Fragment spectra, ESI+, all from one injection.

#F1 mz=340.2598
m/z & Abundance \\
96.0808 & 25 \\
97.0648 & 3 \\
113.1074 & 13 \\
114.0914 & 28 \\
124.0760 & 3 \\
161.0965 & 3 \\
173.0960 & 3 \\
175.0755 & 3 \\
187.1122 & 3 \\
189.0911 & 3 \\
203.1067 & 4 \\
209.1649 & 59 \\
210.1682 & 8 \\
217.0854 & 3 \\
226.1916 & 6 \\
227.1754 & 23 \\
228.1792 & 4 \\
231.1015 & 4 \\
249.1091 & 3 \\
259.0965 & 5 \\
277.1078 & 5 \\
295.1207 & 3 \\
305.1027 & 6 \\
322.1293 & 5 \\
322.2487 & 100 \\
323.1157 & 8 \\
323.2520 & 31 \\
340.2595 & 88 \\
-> Fragments with one fitting formula: 113.1074 C6H13N2+, 96.0808 C6H10N+. No formula scored well. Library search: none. It comes off at 208 s.

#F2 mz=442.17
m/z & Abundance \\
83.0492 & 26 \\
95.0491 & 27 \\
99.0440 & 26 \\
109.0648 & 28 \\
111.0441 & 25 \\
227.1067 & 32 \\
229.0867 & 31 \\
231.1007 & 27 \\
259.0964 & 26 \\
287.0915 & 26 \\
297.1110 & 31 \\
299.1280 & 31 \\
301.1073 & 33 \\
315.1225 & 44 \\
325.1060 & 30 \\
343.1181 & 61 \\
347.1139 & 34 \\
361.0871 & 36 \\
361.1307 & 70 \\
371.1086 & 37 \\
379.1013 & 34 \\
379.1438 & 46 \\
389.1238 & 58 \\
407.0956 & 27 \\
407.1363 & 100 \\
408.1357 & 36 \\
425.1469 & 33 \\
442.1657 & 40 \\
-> No formula scored well. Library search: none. It comes off at 205 s.

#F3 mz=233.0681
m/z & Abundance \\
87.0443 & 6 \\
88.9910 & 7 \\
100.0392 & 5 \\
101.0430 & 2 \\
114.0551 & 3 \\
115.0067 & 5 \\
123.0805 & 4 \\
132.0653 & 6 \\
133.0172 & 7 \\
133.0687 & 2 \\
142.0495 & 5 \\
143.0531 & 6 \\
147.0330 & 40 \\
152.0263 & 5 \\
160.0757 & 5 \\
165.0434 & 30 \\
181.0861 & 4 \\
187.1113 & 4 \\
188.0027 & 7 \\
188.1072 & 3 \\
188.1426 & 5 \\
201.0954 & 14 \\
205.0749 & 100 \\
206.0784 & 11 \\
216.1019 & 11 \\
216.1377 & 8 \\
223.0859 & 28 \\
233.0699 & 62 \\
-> Likely calcium adduct ion: CaC8H17O5+. (p = 0.70). It comes off at 189 s.

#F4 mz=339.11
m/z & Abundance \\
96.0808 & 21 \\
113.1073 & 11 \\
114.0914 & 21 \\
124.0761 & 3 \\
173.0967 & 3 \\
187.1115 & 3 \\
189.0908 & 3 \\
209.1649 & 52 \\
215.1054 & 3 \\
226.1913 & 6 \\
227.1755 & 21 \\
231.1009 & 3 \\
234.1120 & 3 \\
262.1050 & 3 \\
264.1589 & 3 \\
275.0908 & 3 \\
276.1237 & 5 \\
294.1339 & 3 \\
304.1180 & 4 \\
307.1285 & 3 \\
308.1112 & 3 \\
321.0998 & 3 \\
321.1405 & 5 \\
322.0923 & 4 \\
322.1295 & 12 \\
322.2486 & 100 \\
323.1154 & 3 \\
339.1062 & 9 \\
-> Fragments with one fitting formula: 113.1073 C6H13N2+, 96.0808 C6H10N+. No formula scored well. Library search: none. It comes off at 207 s.

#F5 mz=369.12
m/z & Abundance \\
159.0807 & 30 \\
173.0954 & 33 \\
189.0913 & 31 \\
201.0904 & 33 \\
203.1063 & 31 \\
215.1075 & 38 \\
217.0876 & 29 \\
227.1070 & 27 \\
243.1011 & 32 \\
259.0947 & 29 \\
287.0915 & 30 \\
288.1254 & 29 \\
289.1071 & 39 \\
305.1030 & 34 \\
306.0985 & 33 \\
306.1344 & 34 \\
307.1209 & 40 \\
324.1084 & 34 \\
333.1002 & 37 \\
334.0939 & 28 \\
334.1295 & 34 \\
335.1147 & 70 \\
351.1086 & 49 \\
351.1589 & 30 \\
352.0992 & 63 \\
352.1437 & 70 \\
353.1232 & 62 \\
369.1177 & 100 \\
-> Reads as metal adduct ion. (p = 0.52). It comes off at 187 s.

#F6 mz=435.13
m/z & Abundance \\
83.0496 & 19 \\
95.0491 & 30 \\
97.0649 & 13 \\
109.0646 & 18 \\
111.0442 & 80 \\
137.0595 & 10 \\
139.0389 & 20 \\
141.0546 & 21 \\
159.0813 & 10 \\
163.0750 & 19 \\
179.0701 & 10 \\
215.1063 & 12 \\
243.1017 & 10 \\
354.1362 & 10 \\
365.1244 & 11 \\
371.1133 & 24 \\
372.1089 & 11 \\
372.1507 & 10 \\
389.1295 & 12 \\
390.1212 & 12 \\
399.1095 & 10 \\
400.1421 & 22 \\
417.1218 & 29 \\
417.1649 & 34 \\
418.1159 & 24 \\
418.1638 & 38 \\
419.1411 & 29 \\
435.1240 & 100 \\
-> No formula scored well. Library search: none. It comes off at 194 s.

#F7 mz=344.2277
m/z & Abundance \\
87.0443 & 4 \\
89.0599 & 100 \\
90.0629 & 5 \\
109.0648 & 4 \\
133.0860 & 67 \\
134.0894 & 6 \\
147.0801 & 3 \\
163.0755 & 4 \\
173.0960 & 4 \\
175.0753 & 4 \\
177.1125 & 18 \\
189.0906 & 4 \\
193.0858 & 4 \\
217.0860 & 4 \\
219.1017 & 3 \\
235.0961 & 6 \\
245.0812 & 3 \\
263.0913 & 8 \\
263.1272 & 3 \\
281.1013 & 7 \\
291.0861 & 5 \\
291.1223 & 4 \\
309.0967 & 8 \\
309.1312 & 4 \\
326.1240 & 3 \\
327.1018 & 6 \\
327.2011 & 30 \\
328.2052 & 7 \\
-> Fragments with one fitting formula: 89.0599 C4H9O2+. Often a marker: 89.0599 (polyethylene glycol unit); isomers are possible. No formula scored well. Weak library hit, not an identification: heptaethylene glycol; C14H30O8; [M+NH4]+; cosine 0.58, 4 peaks. It comes off at 179 s.

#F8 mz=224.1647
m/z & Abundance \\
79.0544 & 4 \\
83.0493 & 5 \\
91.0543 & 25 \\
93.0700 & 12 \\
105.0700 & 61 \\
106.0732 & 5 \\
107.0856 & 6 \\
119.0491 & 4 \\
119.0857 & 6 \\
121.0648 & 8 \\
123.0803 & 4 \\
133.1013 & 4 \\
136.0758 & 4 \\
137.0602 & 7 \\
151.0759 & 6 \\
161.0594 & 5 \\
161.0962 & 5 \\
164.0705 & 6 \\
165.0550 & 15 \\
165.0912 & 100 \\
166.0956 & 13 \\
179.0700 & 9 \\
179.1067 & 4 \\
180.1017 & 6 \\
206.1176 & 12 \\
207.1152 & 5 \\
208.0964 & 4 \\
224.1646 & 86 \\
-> Fragments with one fitting formula: 119.0857 C9H11+, 107.0856 C8H11+, 105.0700 C8H9+, 93.0700 C7H9+, 91.0543 C7H7+. Often a marker: 91.0543 (benzyl or tropylium); isomers are possible. No formula scored well. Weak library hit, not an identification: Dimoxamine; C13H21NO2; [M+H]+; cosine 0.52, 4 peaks. It comes off at 173 s.

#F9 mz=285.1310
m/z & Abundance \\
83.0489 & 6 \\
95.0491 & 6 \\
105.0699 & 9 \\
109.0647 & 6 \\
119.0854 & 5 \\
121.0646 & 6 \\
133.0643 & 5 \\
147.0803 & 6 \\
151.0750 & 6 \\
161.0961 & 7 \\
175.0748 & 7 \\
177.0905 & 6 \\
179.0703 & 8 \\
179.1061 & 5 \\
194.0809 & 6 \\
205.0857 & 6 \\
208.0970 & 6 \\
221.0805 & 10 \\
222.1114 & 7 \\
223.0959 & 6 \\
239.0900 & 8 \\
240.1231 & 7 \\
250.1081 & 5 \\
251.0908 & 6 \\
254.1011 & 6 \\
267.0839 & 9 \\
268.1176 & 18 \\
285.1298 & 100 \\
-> Fragments with one fitting formula: 105.0699 C8H9+. No formula scored well. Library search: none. It comes off at 184 s.

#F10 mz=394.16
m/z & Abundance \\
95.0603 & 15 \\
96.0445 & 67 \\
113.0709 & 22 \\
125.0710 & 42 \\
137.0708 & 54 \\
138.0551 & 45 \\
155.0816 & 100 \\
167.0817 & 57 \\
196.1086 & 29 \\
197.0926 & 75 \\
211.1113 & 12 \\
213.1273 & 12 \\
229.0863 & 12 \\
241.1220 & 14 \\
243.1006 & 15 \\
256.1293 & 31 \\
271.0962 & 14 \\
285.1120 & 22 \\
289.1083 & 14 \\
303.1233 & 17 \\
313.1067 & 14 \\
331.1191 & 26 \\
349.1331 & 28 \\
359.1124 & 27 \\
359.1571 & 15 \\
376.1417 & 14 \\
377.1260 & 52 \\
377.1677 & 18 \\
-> Fragments with one fitting formula: 113.0709 C5H9N2O+, 95.0603 C5H7N2+. No formula scored well. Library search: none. It comes off at 205 s.

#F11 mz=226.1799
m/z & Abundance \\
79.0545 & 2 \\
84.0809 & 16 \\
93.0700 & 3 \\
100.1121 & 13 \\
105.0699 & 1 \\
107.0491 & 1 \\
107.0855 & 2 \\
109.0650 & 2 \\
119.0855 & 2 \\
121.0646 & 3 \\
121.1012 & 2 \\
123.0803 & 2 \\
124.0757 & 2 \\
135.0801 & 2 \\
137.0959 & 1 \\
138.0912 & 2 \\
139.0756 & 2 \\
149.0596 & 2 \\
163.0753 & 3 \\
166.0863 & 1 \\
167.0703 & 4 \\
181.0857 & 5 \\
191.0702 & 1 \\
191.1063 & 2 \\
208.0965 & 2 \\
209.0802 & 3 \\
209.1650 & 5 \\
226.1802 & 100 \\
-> Fragments with one fitting formula: 121.1012 C9H13+, 107.0855 C8H11+, 100.1121 C6H14N+, 93.0700 C7H9+, 84.0809 C5H10N+, 79.0545 C6H7+. Often a marker: 84.0809 (lysine or pipecolate immonium); isomers are possible. No formula scored well. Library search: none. It comes off at 202 s.

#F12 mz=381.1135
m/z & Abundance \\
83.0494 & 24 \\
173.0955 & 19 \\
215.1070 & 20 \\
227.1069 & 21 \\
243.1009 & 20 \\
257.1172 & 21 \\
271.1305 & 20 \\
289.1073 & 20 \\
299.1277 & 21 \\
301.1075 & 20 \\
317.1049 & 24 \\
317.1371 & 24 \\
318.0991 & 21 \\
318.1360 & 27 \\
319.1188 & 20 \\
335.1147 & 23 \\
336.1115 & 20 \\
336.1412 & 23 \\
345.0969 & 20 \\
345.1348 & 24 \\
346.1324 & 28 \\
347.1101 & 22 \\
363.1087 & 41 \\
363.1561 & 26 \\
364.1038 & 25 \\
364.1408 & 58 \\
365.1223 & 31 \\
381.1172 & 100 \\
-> Reads as metal adduct ion. (p = 0.63). It comes off at 209 s.

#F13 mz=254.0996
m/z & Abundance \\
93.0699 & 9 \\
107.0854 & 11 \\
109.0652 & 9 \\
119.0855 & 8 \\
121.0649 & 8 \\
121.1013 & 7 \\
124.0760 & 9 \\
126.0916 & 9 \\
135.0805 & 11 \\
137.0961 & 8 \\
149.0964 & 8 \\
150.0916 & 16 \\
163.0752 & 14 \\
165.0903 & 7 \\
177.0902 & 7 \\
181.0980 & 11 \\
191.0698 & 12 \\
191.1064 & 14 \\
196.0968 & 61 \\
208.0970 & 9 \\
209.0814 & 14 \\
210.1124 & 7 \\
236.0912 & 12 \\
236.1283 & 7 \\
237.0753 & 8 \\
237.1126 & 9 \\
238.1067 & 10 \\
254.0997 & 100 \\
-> Fragments with one fitting formula: 93.0699 C7H9+. No formula scored well. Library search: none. It comes off at 198 s.

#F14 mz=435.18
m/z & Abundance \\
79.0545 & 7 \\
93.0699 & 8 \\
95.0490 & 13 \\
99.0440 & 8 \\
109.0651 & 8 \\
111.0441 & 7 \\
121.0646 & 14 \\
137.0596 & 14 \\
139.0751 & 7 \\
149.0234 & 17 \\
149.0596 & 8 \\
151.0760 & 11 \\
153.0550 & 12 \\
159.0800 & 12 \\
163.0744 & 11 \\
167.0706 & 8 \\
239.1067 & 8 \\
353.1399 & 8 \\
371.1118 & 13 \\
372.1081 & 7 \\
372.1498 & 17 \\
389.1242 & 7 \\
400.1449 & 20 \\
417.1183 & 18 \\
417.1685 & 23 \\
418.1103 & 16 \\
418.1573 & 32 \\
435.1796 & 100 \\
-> Fragments with one fitting formula: 93.0699 C7H9+, 79.0545 C6H7+. No formula scored well. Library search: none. It comes off at 212 s.

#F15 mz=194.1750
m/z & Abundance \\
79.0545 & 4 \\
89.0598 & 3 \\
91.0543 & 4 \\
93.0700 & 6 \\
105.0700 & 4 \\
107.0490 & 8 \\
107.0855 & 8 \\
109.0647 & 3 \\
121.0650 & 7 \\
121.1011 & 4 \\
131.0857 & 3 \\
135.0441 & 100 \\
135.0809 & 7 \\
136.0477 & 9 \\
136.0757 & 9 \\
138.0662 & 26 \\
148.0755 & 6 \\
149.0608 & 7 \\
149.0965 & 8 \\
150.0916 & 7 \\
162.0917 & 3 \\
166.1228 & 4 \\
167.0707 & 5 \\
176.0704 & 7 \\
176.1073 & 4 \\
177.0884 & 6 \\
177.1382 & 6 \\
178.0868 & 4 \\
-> No formula scored well. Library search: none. It comes off at 189 s.

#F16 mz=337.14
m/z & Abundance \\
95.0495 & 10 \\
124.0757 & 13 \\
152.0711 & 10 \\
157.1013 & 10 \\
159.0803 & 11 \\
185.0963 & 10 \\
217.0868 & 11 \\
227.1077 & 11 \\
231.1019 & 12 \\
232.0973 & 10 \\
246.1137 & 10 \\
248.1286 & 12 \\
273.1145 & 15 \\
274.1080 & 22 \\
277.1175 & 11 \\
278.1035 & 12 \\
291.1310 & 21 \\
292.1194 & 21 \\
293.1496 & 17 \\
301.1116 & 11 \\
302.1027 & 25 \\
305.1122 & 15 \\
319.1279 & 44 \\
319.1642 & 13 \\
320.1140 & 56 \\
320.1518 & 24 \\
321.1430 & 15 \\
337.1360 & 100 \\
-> Fragments with one fitting formula: 157.1013 C12H13+. No formula scored well. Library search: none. It comes off at 187 s.

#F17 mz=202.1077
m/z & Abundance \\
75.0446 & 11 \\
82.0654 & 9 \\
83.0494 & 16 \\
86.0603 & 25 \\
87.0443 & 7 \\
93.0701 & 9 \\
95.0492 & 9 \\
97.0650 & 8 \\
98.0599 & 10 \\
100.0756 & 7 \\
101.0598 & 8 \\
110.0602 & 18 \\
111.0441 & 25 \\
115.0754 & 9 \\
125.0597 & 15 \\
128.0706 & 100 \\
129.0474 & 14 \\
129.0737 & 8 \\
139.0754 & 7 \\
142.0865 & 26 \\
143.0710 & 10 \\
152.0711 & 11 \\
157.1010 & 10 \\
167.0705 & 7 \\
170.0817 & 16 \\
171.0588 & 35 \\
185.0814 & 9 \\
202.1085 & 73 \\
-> Fragments with one fitting formula: 93.0701 C7H9+, 87.0443 C4H7O2+, 86.0603 C4H8NO+, 82.0654 C5H8N+, 75.0446 C3H7O2+. No formula scored well. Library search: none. It comes off at 180 s.

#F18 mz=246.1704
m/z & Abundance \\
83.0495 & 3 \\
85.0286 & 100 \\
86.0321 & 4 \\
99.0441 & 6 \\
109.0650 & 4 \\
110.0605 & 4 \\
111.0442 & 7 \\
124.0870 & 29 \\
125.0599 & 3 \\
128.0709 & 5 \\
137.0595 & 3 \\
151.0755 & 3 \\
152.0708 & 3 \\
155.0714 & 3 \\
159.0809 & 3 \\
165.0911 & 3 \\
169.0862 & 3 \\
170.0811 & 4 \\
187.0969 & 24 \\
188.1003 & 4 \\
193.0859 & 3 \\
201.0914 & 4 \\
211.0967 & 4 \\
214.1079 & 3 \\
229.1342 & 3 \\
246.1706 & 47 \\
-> Fragments with one fitting formula: 85.0286 C4H5O2+. No formula scored well. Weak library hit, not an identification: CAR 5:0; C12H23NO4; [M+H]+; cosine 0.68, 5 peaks. It comes off at 181 s.

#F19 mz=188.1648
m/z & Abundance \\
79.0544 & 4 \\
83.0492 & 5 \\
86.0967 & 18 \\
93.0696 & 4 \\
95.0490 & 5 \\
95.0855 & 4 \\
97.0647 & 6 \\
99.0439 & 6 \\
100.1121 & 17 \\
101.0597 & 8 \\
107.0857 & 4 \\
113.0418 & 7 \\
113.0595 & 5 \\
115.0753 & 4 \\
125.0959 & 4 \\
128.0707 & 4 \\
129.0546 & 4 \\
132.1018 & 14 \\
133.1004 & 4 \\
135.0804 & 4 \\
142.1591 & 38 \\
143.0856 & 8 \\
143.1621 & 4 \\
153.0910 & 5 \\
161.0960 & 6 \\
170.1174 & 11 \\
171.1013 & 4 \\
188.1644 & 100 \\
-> Fragments with one fitting formula: 142.1591 C9H20N+, 100.1121 C6H14N+, 86.0967 C5H12N+. Often a marker: 86.0967 (leucine or isoleucine immonium); isomers are possible. No formula scored well. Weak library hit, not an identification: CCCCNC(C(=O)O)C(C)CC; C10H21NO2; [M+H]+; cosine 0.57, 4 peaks. It comes off at 209 s.

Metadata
Source given for the study: environmental samples
Acquired on: Q Exactive
Preparation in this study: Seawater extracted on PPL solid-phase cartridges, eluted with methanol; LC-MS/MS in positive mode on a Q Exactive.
Material: seawater dissolved organic matter
Extract: PPL solid-phase extraction
Method: positive mode
Study: Marine DOM Hawaii K-Bay Survey
